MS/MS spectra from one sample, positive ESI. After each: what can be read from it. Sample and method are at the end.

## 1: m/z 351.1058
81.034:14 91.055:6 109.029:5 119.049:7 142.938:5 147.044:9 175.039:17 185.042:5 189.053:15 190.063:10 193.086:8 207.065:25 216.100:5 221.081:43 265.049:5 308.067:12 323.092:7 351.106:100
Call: Candidate ion formulas, none certain: C11H20N4O7P+ (score 0.78, explains 76%). The first would be C11H19N4O7P as [M+H]+. Assuming C11H20N4O7P+: assigned ions: 265.049 C10H10N4O3P+, 221.081 C6H14N4O3P+, 207.065 C5H12N4O3P+, 190.063 C7H13NO3P+, 189.053 C4H14O6P+, 119.049 C8H7O+, 109.029 C6H5O2+, 91.055 C7H7+, 81.034 C5H5O+. Losses from the precursor: C6H10O5 to 189.053. The spectrum may be mixed. Elutes at 5.4 min. Collision energy 40.

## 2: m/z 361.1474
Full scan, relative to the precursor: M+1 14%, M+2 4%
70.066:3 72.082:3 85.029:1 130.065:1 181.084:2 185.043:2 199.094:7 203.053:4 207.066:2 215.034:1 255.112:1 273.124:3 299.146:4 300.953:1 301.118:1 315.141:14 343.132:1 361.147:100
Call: Losses from the precursor: C6H10O5 to 199.094, C6H12O6 to 181.084. Low-mass fragments fit 130.065 C9H8N+, 85.029 C4H5O2+, 72.082 C4H10N+, 70.066 C4H8N+. Elutes at 5.5 min. Collision energy 40.

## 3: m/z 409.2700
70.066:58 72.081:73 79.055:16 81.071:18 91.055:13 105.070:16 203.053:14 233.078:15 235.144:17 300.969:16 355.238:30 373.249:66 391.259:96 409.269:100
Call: Ion formula probably C22H37N2O5+. (p = 0.66) The spectrum may be mixed. Elutes at 5.5 min. Collision energy 40.
Peaks:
- 70.066: C4H8N+
- 72.081: C4H10N+
- 79.055: C6H7+
- 81.071: C6H9+
- 91.055: C7H7+
- 105.070: C8H9+
- 235.144: C13H19N2O2+
- 355.238: C22H31N2O2+
- 373.249: C22H33N2O3+
- 391.259: C22H35N2O4+
- 409.269: precursor

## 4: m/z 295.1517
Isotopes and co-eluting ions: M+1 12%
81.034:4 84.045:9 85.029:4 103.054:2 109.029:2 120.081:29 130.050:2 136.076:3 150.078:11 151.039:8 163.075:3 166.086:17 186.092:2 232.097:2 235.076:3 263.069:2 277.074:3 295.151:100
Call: Low-mass fragments fit 130.050 C5H8NO3+, 120.081 C8H10N+, 103.054 C8H7+, 85.029 C4H5O2+, 84.045 C4H6NO+, 81.034 C5H5O+. Elutes at 5.4 min. Collision energy 40.

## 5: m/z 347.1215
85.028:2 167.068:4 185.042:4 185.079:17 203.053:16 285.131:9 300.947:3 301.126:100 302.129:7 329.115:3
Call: Candidate ion formulas, none certain: C13H25NaO7P+ (score 0.69, explains 87%). The first would be C13H25O7P as [M+Na]+. Assuming C13H25NaO7P+: main product ions: 185.079 C7H14NaO4+, 167.068 C7H12NaO3+. The spectrum may be mixed. Elutes at 5.5 min. Collision energy 40.

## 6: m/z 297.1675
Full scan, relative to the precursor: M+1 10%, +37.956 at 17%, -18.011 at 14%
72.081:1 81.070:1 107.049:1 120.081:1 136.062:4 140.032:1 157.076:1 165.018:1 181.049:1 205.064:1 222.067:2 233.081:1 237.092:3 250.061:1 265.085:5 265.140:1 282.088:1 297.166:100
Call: Low-mass fragments fit 157.076 C10H9N2+, 120.081 C8H10N+, 81.070 C6H9+, 72.081 C4H10N+. Elutes at 5.4 min. Collision energy 40.

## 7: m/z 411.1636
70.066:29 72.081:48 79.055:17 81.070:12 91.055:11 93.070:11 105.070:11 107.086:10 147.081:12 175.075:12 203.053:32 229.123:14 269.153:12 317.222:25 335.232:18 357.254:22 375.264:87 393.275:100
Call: Low-mass fragments fit 107.086 C8H11+, 105.070 C8H9+, 93.070 C7H9+, 91.055 C7H7+, 81.070 C6H9+, 79.055 C6H7+, 72.081 C4H10N+, 70.066 C4H8N+. The spectrum may be mixed. Elutes at 5.4 min. Collision energy 40.

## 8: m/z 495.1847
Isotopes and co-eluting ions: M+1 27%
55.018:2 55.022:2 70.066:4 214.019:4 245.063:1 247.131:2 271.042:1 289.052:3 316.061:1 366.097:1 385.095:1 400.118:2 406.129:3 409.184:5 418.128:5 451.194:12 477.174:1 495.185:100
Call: Candidate ion formulas, none certain: C26H25F2N4O4+ (score 0.22, explains 80%). Losses from the precursor: H2O to 477.174. Low-mass fragments fit 70.066 C4H8N+, 55.018 C3H3O+. Elutes at 5.5 min. Collision energy 40.

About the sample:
Sample origin: Triticum aestivum
Acquired on: Thermo Q Exactive HF-X Orbitrap
Method: positive polarity, C18
Material: grain
Strain: Zhoumai 22
Extract: 80% methanol
Sample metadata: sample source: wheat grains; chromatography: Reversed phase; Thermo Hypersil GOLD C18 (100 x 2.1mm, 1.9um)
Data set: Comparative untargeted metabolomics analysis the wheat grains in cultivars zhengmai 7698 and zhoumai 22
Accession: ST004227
